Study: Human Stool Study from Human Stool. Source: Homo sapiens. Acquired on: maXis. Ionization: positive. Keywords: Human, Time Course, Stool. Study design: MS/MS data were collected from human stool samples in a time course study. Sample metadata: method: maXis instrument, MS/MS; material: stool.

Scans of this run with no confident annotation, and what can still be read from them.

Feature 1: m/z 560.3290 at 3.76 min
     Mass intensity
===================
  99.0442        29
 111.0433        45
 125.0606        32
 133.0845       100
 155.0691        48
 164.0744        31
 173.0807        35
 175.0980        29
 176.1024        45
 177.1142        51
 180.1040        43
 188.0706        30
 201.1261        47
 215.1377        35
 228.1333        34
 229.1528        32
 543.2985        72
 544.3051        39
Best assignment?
Ion formula probably C24H50NO13+. This scan alone may not settle the call.

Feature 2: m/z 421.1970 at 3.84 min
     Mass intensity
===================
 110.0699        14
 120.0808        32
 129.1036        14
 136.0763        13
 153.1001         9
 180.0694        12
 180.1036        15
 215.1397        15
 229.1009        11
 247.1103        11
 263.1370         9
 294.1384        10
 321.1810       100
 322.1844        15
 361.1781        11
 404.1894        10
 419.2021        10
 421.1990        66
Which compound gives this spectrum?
Small ions: 136.0763 C8H10NO+, 120.0808 C8H10N+. Often a marker: 120.0808 (phenylalanine immonium); isomers are possible.

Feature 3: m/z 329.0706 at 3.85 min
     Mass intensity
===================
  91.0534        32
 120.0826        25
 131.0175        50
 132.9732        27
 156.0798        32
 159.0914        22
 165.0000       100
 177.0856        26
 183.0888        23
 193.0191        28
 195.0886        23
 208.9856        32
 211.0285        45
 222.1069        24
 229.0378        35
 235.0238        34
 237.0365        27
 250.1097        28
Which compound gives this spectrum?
Small ions: 159.0914 C10H11N2+. Often a marker: 159.0914 (tryptophan immonium); isomers are possible.

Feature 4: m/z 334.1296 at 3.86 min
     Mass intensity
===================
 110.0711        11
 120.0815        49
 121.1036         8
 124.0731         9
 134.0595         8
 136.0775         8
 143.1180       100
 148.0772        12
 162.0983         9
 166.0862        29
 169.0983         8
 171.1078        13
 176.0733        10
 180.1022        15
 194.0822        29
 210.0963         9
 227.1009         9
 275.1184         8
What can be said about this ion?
Small ions: 120.0815 C8H10N+. Often a marker: 120.0815 (phenylalanine immonium); isomers are possible.

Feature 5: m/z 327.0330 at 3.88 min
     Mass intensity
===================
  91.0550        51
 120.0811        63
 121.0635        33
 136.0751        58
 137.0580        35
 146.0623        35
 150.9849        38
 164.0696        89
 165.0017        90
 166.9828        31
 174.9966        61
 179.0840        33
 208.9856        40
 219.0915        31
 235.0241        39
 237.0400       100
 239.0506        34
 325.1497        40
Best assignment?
Small ions: 120.0811 C8H10N+, 91.0550 C7H7+. Often a marker: 120.0811 (phenylalanine immonium), 91.0550 (benzyl or tropylium); isomers are possible.

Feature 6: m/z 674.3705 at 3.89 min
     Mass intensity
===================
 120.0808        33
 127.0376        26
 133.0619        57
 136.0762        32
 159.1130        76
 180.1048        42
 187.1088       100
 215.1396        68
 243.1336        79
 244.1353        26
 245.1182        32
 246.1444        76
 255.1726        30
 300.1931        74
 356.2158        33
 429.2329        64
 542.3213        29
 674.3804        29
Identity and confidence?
Small ions: 136.0762 C8H10NO+, 120.0808 C8H10N+. Often a marker: 136.0762 (tyrosine immonium), 120.0808 (phenylalanine immonium); isomers are possible.

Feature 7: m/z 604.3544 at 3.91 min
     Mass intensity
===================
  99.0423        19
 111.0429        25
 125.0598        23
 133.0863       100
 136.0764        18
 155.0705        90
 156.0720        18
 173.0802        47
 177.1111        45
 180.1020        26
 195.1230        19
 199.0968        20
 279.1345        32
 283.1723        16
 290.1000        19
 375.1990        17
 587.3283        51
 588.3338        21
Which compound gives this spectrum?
The ion is C26H54NO14+. This scan alone may not settle the call.
Peaks: m/z 587.3283 C26H51O14+ (loss of NH3); m/z 290.1000 C12H18O8+•; m/z 199.0968 C10H15O4+; m/z 195.1230 C8H19O5+; m/z 180.1020 C10H14NO2+; m/z 177.1111 C8H17O4+; m/z 173.0802 C8H13O4+; m/z 155.0705 C8H11O3+; m/z 133.0863 C6H13O3+; m/z 125.0598 C7H9O2+; m/z 111.0429 C6H7O2+

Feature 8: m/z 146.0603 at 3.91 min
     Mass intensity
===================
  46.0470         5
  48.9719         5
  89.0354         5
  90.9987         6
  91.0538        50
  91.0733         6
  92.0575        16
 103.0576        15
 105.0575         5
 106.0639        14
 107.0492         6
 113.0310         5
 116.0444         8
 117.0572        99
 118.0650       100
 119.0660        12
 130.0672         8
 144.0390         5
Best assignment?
Ion formula probably C9H8NO+. Class: Indoles and derivatives. This scan alone may not settle the call.
Peaks: m/z 118.0650 C8H8N+ (loss of CO); m/z 117.0572 C8H7N+•; m/z 107.0492 C7H7O+ (loss of C2HN); m/z 91.0538 C7H7+ (loss of C2HNO)

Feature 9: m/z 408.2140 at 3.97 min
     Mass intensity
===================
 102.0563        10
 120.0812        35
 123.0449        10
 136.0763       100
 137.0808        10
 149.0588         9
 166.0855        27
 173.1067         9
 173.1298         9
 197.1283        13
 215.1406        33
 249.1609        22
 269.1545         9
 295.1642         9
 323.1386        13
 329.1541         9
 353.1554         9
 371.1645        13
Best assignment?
Ion formula probably C20H30N3O6+.
Peaks: m/z 323.1386 C19H19N2O3+ (loss of CH11NO3); m/z 295.1642 C15H23N2O4+; m/z 269.1545 C18H21O2+; m/z 249.1609 C14H21N2O2+; m/z 215.1406 C13H17N3+•; m/z 197.1283 C10H17N2O2+; m/z 173.1067 C11H13N2+; m/z 166.0855 C9H12NO2+; m/z 149.0588 C9H9O2+; m/z 136.0763 C8H10NO+; m/z 123.0449 C7H7O2+; m/z 120.0812 C8H10N+

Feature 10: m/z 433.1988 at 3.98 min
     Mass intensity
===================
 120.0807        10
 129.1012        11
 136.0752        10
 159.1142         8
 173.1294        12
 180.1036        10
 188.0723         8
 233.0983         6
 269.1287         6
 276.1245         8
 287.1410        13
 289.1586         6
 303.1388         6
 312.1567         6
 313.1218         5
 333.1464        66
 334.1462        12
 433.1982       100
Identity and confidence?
Neutral losses: C6H10O4 to 287.1410. Small ions: 120.0807 C8H10N+.

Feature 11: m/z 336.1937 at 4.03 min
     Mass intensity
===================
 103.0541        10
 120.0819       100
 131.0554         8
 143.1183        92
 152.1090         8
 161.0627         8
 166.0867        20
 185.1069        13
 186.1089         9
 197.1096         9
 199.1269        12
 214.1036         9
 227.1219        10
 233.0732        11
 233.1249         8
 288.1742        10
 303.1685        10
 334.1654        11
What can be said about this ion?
Ion C17H26N3O4+, likely [M+H]+ of C17H25N3O4; structure open.
Peaks: m/z 185.1069 C12H13N2+; m/z 166.0867 C9H12NO2+; m/z 143.1183 C7H15N2O+; m/z 120.0819 C8H10N+; m/z 103.0541 C8H7+
Candidates for C17H25N3O4 [M+H]+, with the chance of each: Gly-Leu-Phe, CC(C)CC(NC(=O)CN)C(=O)NC(Cc1ccccc1)C(=O)O: 0.21; Val-Ala-Phe, CC(NC(=O)C(N)C(C)C)C(=O)NC(Cc1ccccc1)C(=O)O: 0.12; Ala-Val-Phe, CC(N)C(=O)NC(C(=O)NC(Cc1ccccc1)C(=O)O)C(C)C: 0.07; Leu-Gly-Phe, CC(C)CC(N)C(=O)NCC(=O)NC(Cc1ccccc1)C(=O)O: 0.05; Gly-Ile-Phe, CCC(C)C(NC(=O)CN)C(=O)NC(Cc1ccccc1)C(=O)O: 0.04; not listed: 0.51

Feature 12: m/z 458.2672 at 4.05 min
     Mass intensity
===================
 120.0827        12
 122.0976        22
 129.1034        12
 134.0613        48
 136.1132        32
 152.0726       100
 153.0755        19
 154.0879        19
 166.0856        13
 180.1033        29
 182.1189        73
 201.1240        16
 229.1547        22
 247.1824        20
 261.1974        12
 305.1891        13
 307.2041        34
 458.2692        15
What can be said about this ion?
Small ions: 136.1132 C9H14N+, 129.1034 C6H13N2O+.

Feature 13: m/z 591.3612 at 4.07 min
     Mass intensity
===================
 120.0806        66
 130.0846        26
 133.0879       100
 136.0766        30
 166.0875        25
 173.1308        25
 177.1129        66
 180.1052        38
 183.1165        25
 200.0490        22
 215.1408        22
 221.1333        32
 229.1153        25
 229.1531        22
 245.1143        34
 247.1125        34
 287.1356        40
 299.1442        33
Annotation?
Small ions: 166.0875 C9H12NO2+, 136.0766 C8H10NO+, 120.0806 C8H10N+. Often a marker: 136.0766 (tyrosine immonium), 120.0806 (phenylalanine immonium); isomers are possible.

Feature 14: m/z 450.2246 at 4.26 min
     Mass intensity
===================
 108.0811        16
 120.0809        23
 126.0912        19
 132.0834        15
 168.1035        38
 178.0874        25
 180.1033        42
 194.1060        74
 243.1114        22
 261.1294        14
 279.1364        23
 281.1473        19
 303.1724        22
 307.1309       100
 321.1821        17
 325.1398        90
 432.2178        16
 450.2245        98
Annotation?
Neutral losses: C5H7NO3 to 321.1821. Small ions: 120.0809 C8H10N+, 108.0811 C7H10N+. Often a marker: 120.0809 (phenylalanine immonium); isomers are possible.

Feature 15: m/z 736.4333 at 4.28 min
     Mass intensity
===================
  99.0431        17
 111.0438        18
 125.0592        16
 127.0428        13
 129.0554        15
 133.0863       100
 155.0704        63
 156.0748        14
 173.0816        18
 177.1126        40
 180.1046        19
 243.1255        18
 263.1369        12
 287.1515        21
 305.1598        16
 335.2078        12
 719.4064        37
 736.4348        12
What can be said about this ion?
Neutral losses: NH3 to 719.4064. Small ions: 129.0554 C6H9O3+.

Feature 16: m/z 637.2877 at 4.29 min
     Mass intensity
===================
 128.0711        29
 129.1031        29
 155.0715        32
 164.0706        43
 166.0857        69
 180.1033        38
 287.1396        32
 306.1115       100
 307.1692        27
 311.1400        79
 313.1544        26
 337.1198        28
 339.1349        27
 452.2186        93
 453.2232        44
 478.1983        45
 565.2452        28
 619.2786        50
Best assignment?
Neutral losses: H2O to 619.2786. Small ions: 129.1031 C6H13N2O+, 128.0711 C6H10NO2+. Candidate ion formulas, none certain: C36H40F3N2O5+ 0.39.

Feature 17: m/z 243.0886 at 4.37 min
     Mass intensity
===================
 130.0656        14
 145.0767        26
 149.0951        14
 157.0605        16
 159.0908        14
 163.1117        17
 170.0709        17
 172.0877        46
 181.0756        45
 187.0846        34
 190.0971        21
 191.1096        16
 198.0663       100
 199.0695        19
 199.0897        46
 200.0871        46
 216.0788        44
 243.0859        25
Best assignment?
Tentatively lumichrome, Cc1cc2nc3[nH]c(=O)[nH]c(=O)c3nc2cc1C (C12H10N4O2, [M+H]+).

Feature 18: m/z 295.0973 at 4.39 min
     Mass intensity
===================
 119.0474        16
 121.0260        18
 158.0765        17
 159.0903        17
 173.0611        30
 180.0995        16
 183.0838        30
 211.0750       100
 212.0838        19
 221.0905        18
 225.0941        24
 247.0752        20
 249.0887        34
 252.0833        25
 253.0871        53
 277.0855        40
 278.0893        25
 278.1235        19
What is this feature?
Ion C18H15O4+, likely [M+H]+ of C18H14O4; structure open. Much of the strong signal is not assigned to this ion.

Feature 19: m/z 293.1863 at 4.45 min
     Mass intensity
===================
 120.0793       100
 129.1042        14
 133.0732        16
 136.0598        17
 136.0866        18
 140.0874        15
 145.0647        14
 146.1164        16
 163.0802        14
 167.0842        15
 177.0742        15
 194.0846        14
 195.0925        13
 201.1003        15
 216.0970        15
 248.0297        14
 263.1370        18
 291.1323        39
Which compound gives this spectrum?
Ion C16H25N2O3+, likely [M+H]+ of C16H24N2O3; structure open. Much of the strong signal is not assigned to this ion.

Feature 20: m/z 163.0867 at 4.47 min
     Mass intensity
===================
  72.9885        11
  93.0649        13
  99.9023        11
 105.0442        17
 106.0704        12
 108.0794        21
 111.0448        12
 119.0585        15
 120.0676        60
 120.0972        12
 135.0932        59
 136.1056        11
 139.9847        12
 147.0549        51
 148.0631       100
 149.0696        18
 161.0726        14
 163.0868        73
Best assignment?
Small ions: 105.0442 C6H5N2+.

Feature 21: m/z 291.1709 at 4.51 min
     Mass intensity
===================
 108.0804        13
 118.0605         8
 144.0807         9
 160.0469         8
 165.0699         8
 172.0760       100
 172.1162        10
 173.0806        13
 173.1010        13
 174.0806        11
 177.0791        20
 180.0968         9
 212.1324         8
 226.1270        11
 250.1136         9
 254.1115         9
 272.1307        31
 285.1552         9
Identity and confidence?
Ion C16H23N2O3+, likely [M+H]+ of C16H22N2O3; structure open.
Peaks: m/z 177.0791 C10H11NO2+•; m/z 172.0760 C11H10NO+; m/z 165.0699 C13H9+; m/z 144.0807 C10H10N+; m/z 108.0804 C7H10N+

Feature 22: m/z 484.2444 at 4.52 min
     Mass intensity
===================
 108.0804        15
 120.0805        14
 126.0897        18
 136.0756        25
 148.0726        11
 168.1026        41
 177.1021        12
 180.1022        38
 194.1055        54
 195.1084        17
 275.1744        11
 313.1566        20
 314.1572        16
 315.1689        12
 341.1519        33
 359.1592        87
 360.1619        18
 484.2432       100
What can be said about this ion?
Ion formula probably C26H34N3O6+. This scan alone may not settle the call.
Peaks: m/z 484.2432 precursor; m/z 359.1592 C19H23N2O5+; m/z 315.1689 C18H23N2O3+; m/z 275.1744 C16H23N2O2+; m/z 194.1055 C10H14N2O2+•; m/z 180.1022 C10H14NO2+; m/z 177.1021 C10H13N2O+; m/z 168.1026 C9H14NO2+; m/z 148.0726 C4H10N3O3+; m/z 136.0756 C8H10NO+; m/z 120.0805 C8H10N+; m/z 108.0804 C7H10N+

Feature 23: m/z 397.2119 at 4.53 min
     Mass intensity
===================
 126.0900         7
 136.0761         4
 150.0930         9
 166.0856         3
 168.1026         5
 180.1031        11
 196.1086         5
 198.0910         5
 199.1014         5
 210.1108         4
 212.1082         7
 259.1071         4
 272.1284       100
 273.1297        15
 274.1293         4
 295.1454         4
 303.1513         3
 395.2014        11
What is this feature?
Ion formula probably C23H29N2O4+.
Peaks: m/z 272.1284 C16H18NO3+; m/z 212.1082 C14H14NO+; m/z 198.0910 C13H12NO+; m/z 180.1031 C10H14NO2+; m/z 168.1026 C9H14NO2+; m/z 136.0761 C8H10NO+

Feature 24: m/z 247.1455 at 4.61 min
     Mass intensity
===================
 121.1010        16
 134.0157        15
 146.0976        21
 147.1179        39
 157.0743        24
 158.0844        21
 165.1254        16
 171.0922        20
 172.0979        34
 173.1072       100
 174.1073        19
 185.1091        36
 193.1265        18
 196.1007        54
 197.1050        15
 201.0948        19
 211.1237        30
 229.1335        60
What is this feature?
Neutral losses: H2O to 229.1335, 2 H2O to 211.1237. Small ions: 173.1072 C11H13N2+, 147.1179 C11H15+, 121.1010 C9H13+. Candidate ion formulas, none certain: C14H19N2O2+ 0.47.

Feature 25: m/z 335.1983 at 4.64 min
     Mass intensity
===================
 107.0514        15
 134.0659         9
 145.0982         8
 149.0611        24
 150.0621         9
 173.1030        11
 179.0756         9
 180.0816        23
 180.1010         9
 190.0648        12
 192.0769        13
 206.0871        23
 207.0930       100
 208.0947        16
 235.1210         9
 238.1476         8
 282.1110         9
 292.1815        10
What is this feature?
Likely CN1CCN(Cc2ccc(-c3ccccc3-c3nn[nH]n3)cc2)CC1 (C19H22N6, [M+H]+). Class: Benzene and substituted derivatives. This scan alone may not settle the call.
Peaks: m/z 207.0930 C14H11N2+; m/z 190.0648 C14H8N+; m/z 180.0816 C13H10N+
Candidates for C19H22N6 [M+H]+, with the chance of each: CN1CCN(Cc2ccc(-c3ccccc3-c3nn[nH]n3)cc2)CC1: 0.70; CCCCC(N)=NCc1ccc(-c2ccccc2-c2nn[nH]n2)cc1: 0.03; not listed: 0.27
